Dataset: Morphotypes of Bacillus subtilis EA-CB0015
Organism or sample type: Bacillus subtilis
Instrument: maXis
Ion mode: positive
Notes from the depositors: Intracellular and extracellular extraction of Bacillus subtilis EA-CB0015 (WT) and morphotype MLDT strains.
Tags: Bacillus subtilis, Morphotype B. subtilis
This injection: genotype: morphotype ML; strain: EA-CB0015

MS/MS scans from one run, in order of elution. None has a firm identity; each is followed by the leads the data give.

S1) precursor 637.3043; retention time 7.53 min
data = [(147.1205, 11), (239.0435, 22, "C4H17O7P2+"), (337.0218, 81), (393.0852, 64, "C15H23O8P2+"), (394.0923, 13), (525.1810, 50, "C25H35O8P2+"), (526.1798, 18), (581.2396, 100, "C29H43O8P2+ (loss of C4H8)"), (582.2458, 41), (637.3055, 44, "C33H51O8P2+ (precursor)")]
Tentative composition C33H51O8P2+.
Chance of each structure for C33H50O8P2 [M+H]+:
  CC(C)(C)c1ccc(OP2(=O)OCC3(CO2)COP(=O)(Oc2ccc(C(C)(C)C)cc2C(C)(C)C)OC3)c(C(C)(C)C)c1 (0.47)
  something else (0.53)

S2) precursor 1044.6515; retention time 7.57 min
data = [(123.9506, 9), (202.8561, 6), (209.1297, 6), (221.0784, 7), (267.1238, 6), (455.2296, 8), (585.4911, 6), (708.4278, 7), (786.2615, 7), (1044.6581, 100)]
Tentative composition C52H91N7NaO13+. Class: Peptidomimetics. A better scan would help confirm this.

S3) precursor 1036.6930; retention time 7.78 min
data = [(227.1764, 58, "C12H23N2O2+"), (328.1896, 35), (342.2007, 40), (352.2455, 36), (441.2669, 57), (465.3328, 34), (483.3386, 43), (578.4164, 31), (685.4512, 100), (1036.6949, 37, "C53H94N7O13+ (precursor)")]
Ion C53H94N7O13+, likely [M+H]+ of C53H93N7O13; structure open.
Chance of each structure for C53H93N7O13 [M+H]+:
  Surfactin C, CC(C)CCCCCCCCCC1CC(O)=NC(CCC(=O)O)C(O)=NC(CC(C)C)C(O)=NC(CC(C)C)C(O)=NC(C(C)C)C(O)=NC(CC(=O)O)C(O)=NC(CC(C)C)C(O)=NC(CC(C)C)C(=O)O1 (0.11)
  CCCCCCCCCCCCC1CC(=O)NC(CCC(=O)O)C(=O)NC(CC(C)C)C(=O)NC(CC(C)C)C(=O)NC(C(C)C)C(=O)NC(CC(=O)O)C(=O)NC(CC(C)C)C(=O)NC(CC(C)C)C(=O)O1 (0.11)
  CCC(C)CCCCCCCCC1CC(O)=NC(CCC(=O)O)C(O)=NC(CC(C)C)C(O)=NC(CC(C)C)C(O)=NC(C(C)C)C(O)=NC(CC(=O)O)C(O)=NC(CC(C)C)C(O)=NC(CC(C)C)C(=O)O1 (0.06)
  CC(C)CCCCCCCCCCC1OC(=O)C(CC(C)C)NC(=O)C(CC(C)C)NC(=O)C(CC(=O)O)NC(=O)C(C(C)C)NC(=O)C(CC(C)C)NC(=O)C(CC(C)C)NC(=O)C(CCC(=O)O)NC1=O (0.04)
  something else (0.68)

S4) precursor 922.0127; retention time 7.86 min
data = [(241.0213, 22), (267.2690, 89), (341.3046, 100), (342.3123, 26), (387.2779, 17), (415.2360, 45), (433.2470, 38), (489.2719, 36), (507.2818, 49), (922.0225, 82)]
Not annotated.

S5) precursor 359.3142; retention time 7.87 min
data = [(95.0877, 100), (97.1033, 20), (109.1026, 50, "C8H13+"), (111.1176, 14, "C8H15+"), (123.1169, 15, "C9H15+"), (137.1320, 10, "C10H17+"), (249.2592, 10, "C18H33+"), (267.2679, 18, "C18H35O+ (loss of C3H8O3)"), (285.2767, 25), (341.3054, 65, "C21H41O3+ (loss of H2O)")]
Ion formula C21H43O4+; adduct and structure open. Class: Glycerolipids.

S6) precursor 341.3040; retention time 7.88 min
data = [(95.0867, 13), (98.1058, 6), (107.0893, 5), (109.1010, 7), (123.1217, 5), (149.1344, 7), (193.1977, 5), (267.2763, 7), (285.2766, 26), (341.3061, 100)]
Tentative composition C21H41O3+.

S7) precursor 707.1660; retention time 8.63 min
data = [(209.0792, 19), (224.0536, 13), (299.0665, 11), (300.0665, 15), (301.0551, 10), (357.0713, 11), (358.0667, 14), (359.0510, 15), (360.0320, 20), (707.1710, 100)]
Reads as siloxane background ion. A better scan would help confirm this.

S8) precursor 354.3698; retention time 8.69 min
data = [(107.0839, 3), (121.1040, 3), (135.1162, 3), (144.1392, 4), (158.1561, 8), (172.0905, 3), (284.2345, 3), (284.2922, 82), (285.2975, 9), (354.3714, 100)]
Ion formula C23H48NO+; adduct and structure open. A better scan would help confirm this.

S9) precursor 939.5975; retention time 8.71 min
data = [(415.1750, 3), (416.1751, 2), (471.2411, 2, "C27H35O7+"), (472.2447, 2), (527.2971, 2), (528.3055, 3), (529.3080, 1), (661.4097, 1), (937.5857, 4), (939.5980, 100, "C56H84NaO10+ (precursor)")]
Tentative composition C56H84NaO10+.
Chance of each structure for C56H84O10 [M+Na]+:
  CC(C)(C)c1cc(CCC(=O)OCC(CO)(COC(=O)CCc2cc(C(C)(C)C)c(O)c(C(C)(C)C)c2)COC(=O)CCc2cc(C(C)(C)C)c(O)c(C(C)(C)C)c2)cc(C(C)(C)C)c1O (0.38)
  something else (0.62)

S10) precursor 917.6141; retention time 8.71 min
data = [(259.1693, 45, "C17H23O2+"), (415.1753, 100, "C23H27O7+"), (416.1781, 24), (471.2376, 87, "C27H35O7+"), (472.2402, 23), (527.2993, 78, "C31H43O7+"), (528.3014, 30), (563.2282, 19, "C32H35O9+"), (581.2377, 21, "C32H37O10+"), (619.2901, 15, "C36H43O9+")]
[M+H]+ of C56H84O10, probably CC(C)(C)c1cc(CCC(=O)OCC(CO)(COC(=O)CCc2cc(C(C)(C)C)c(O)c(C(C)(C)C)c2)COC(=O)CCc2cc(C(C)(C)C)c(O)c(C(C)(C)C)c2)cc(C(C)(C)C)c1O.
Chance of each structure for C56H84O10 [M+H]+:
  CC(C)(C)c1cc(CCC(=O)OCC(CO)(COC(=O)CCc2cc(C(C)(C)C)c(O)c(C(C)(C)C)c2)COC(=O)CCc2cc(C(C)(C)C)c(O)c(C(C)(C)C)c2)cc(C(C)(C)C)c1O (0.73)
  something else (0.27)

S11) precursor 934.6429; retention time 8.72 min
data = [(219.1727, 24), (259.1718, 21, "C17H23O2+"), (415.1728, 97), (471.2357, 99), (527.2988, 100, "C31H43O7+"), (528.3024, 21), (581.2379, 39, "C32H37O10+"), (637.3022, 42, "C36H45O10+"), (638.3095, 21), (675.3472, 33)]
[M+NH4]+ of C56H84O10; best candidate, uncertain: CC(C)(C)c1cc(CCC(=O)OCC(CO)(COC(=O)CCc2cc(C(C)(C)C)c(O)c(C(C)(C)C)c2)COC(=O)CCc2cc(C(C)(C)C)c(O)c(C(C)(C)C)c2)cc(C(C)(C)C)c1O. A better scan would help confirm this.
Chance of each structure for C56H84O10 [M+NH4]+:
  CC(C)(C)c1cc(CCC(=O)OCC(CO)(COC(=O)CCc2cc(C(C)(C)C)c(O)c(C(C)(C)C)c2)COC(=O)CCc2cc(C(C)(C)C)c(O)c(C(C)(C)C)c2)cc(C(C)(C)C)c1O (0.68)
  something else (0.32)

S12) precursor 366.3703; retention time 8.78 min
data = [(97.0652, 4, "C6H9O+"), (139.0754, 5), (149.9505, 5), (163.0703, 4), (267.1566, 4), (284.1933, 5), (284.2944, 100, "C18H38NO+ (loss of C6H10)"), (285.2939, 21), (286.3057, 5), (366.3711, 22, "C24H48NO+ (precursor)")]
[M+H]+ of C24H47NO; a weak lead is N-cyclohexyloctadecanamide, CCCCCCCCCCCCCCCCCC(=O)NC1CCCCC1 or something close to it.
Chance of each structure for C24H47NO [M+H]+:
  N-cyclohexyloctadecanamide, CCCCCCCCCCCCCCCCCC(=O)NC1CCCCC1 (0.65)
  something else (0.35)

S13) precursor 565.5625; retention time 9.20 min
data = [(135.0830, 7), (211.0950, 11), (263.1397, 7), (281.2976, 16, "C18H37N2+"), (282.2801, 100, "C18H36NO+"), (283.2794, 24), (299.2997, 10), (309.3262, 8, "C20H41N2+"), (310.3077, 30), (311.3113, 17)]
[M+H]+ of C36H72N2O2; a weak lead is N-[2-(hexadecanoylamino)ethyl]octadecanamide, CCCCCCCCCCCCCCCCCC(=O)NCCNC(=O)CCCCCCCCCCCCCCC or something close to it. A better scan would help confirm this.
Chance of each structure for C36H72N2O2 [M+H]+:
  N-[2-(hexadecanoylamino)ethyl]octadecanamide, CCCCCCCCCCCCCCCCCC(=O)NCCNC(=O)CCCCCCCCCCCCCCC (0.69)
  something else (0.31)

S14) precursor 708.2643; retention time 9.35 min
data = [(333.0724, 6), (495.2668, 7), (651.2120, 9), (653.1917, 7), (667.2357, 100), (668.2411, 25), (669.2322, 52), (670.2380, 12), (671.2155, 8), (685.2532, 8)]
Formula candidates: C30H46NO18+ (score 0.12, explains 73%).

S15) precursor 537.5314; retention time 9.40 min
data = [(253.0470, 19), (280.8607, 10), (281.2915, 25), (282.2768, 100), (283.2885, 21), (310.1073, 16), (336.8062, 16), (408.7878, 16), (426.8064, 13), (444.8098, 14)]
Tentative composition C34H69N2O2+. A better scan would help confirm this.

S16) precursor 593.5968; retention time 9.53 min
data = [(279.0761, 4), (291.1154, 4), (309.3275, 14, "C20H41N2+"), (310.3110, 100, "C20H40NO+"), (311.3140, 20), (312.3178, 6), (322.9844, 3), (327.2796, 4), (327.3345, 10), (328.3369, 4)]
[M+H]+ of C38H76N2O2; a weak lead is CCCCCCCCCCCCCCCCCC(=O)NCCNC(=O)CCCCCCCCCCCCCCCCC or something close to it. A better scan would help confirm this.
Chance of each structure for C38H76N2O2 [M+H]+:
  CCCCCCCCCCCCCCCCCC(=O)NCCNC(=O)CCCCCCCCCCCCCCCCC (0.61)
  N-(2-aminoethyl)-N-octadecanoyloctadecanamide, CCCCCCCCCCCCCCCCCC(=O)N(CCN)C(=O)CCCCCCCCCCCCCCCCC (0.04)
  something else (0.35)

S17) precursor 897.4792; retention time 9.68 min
data = [(149.0607, 17, "C9H9O2+"), (163.1107, 38, "C11H15O+"), (205.1225, 12, "C13H17O2+"), (415.1729, 21), (563.2274, 100, "C32H35O9+"), (564.2277, 32), (619.2917, 58, "C36H43O9+"), (620.2899, 17), (675.3541, 29, "C40H51O9+"), (676.3528, 13)]
Tentative composition C53H69O12+.
Chance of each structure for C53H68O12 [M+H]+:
  CC(C)(C)c1cc(CCC(=O)OCC(COC(=O)CCc2ccc(O)cc2)(COC(=O)CCc2ccc(O)cc2)COC(=O)CCc2cc(C(C)(C)C)c(O)c(C(C)(C)C)c2)ccc1O (in silico) (0.14)
  something else (0.86)

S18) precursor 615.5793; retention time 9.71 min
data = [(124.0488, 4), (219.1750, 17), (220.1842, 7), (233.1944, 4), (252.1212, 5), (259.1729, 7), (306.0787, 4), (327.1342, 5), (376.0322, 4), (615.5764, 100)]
Ion formula C38H76N2NaO2+; adduct and structure open. This ion alone may not settle the call.

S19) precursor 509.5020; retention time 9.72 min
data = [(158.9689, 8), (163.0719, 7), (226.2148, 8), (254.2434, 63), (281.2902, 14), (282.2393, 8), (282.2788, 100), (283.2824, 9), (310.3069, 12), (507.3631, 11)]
Ion formula C32H65N2O2+; adduct and structure open. A better scan would help confirm this.

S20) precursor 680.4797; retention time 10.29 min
data = [(383.1375, 8), (439.2035, 28, "C26H32O4P+"), (495.2640, 100, "C30H40O4P+"), (496.2704, 47), (551.3273, 85, "C34H48O4P+"), (552.3287, 34), (607.3895, 52, "C38H56O4P+ (loss of C4H11N)"), (608.3903, 14), (663.4597, 20, "C42H64O4P+ (loss of NH3)"), (664.4572, 12)]
Tentative composition C42H67NO4P+. Class: Organic phosphoric acids and derivatives.

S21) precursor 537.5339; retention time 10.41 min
data = [(255.2468, 2), (281.2924, 13), (282.2780, 100, "C18H36NO+"), (283.2838, 23), (299.3044, 12, "C18H39N2O+"), (300.3057, 6)]
[M+H]+ of C34H68N2O2; a weak lead is N-[2-(hexadecanoylamino)ethyl]hexadecanamide, CCCCCCCCCCCCCCCC(=O)NCCNC(=O)CCCCCCCCCCCCCCC or something close to it. Class: Fatty Acyls. A better scan would help confirm this.
Chance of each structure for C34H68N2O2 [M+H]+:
  N-[2-(hexadecanoylamino)ethyl]hexadecanamide, CCCCCCCCCCCCCCCC(=O)NCCNC(=O)CCCCCCCCCCCCCCC (0.59)
  something else (0.41)

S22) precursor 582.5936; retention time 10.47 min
data = [(281.2942, 18, "C18H37N2+"), (282.2798, 100, "C18H36NO+"), (283.2807, 21), (284.2888, 2), (299.3029, 27), (300.3073, 7), (537.5386, 6, "C34H69N2O2+ (loss of C2H7N)")]
[M+NH4]+ of C36H72N2O2; probably N-[2-(hexadecanoylamino)ethyl]octadecanamide, CCCCCCCCCCCCCCCCCC(=O)NCCNC(=O)CCCCCCCCCCCCCCC or a near isomer.
Chance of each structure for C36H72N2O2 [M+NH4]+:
  N-[2-(hexadecanoylamino)ethyl]octadecanamide, CCCCCCCCCCCCCCCCCC(=O)NCCNC(=O)CCCCCCCCCCCCCCC (0.70)
  something else (0.30)

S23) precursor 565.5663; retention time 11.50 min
data = [(226.9554, 7), (281.2953, 16, "C18H37N2+"), (282.2782, 100, "C18H36NO+"), (283.2824, 16), (299.3093, 14), (300.3103, 5), (309.3274, 19, "C20H41N2+"), (310.3100, 99, "C20H40NO+"), (311.3154, 26), (327.3387, 18, "C20H43N2O+")]
[M+H]+ of C36H72N2O2; probably N-[2-(hexadecanoylamino)ethyl]octadecanamide, CCCCCCCCCCCCCCCCCC(=O)NCCNC(=O)CCCCCCCCCCCCCCC or a near isomer.
Chance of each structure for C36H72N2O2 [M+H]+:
  N-[2-(hexadecanoylamino)ethyl]octadecanamide, CCCCCCCCCCCCCCCCCC(=O)NCCNC(=O)CCCCCCCCCCCCCCC (0.72)
  something else (0.28)

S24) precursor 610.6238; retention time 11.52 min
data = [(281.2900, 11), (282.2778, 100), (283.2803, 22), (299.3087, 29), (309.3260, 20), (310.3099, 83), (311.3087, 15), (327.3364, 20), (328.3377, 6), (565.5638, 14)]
Formula candidates: C38H80N3O2+ (score 0.31, explains 74%).

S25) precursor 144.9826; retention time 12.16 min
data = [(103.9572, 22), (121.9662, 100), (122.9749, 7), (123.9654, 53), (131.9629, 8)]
Reads as inorganic or metal-containing ion.

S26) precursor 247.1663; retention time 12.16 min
data = [(107.0640, 15), (108.0659, 6), (124.0884, 100, "C6H10N3+"), (143.0634, 6), (147.0817, 6), (148.0859, 35, "C8H10N3+ (loss of C4H9N3)"), (149.0955, 9), (205.1157, 6), (206.1323, 6), (245.1382, 6)]
Tentative composition C12H19N6+. A better scan would help confirm this.

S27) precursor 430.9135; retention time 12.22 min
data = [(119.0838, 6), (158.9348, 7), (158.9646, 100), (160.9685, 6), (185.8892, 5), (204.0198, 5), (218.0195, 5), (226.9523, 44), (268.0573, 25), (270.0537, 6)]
Probably not a sample metabolite as such: salt cluster ion, C6O6F9Na4+.

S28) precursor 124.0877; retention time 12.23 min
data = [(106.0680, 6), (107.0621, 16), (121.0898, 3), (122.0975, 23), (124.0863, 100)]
Tentative composition C6H10N3+. A better scan would help confirm this.

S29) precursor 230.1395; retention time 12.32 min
data = [(107.0622, 18), (118.9669, 4), (124.0882, 57, "C6H10N3+"), (148.0876, 13, "C8H10N3+ (loss of C4H6N2)"), (149.0849, 33), (150.0863, 4), (150.9556, 9), (172.0869, 4, "C10H10N3+ (loss of C2H6N2)"), (189.1150, 10, "C10H13N4+ (loss of C2H3N)"), (230.1384, 100, "C12H16N5+ (precursor)")]
Tentative composition C12H16N5+. A better scan would help confirm this.

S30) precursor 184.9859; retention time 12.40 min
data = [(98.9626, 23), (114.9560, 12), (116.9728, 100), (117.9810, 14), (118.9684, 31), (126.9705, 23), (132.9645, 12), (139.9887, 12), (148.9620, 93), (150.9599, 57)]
Reads as inorganic or metal-containing ion.

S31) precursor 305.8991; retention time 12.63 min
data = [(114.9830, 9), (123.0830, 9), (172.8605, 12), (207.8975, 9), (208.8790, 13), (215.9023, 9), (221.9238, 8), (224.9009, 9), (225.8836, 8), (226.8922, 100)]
Reads as inorganic or metal-containing ion. A better scan would help confirm this.

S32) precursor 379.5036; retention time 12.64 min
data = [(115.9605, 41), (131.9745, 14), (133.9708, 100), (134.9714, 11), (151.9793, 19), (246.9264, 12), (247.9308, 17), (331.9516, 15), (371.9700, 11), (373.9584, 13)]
Reads as inorganic or metal-containing ion. A better scan would help confirm this.

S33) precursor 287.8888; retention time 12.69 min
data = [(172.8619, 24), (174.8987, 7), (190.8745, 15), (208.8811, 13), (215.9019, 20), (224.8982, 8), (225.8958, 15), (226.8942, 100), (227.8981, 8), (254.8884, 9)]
Reads as inorganic or metal-containing ion.

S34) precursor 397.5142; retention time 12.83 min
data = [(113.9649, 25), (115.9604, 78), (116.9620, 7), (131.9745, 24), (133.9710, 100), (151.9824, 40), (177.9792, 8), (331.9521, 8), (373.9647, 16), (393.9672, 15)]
Reads as inorganic or metal-containing ion.

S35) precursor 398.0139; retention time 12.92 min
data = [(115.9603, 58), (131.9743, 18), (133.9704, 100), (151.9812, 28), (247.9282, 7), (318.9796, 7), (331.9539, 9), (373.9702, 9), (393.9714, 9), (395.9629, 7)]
Reads as inorganic or metal-containing ion.

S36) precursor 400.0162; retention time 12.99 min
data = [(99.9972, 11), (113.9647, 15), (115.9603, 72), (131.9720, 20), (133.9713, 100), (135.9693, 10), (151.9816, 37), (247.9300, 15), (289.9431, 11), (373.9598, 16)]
Reads as inorganic or metal-containing ion.
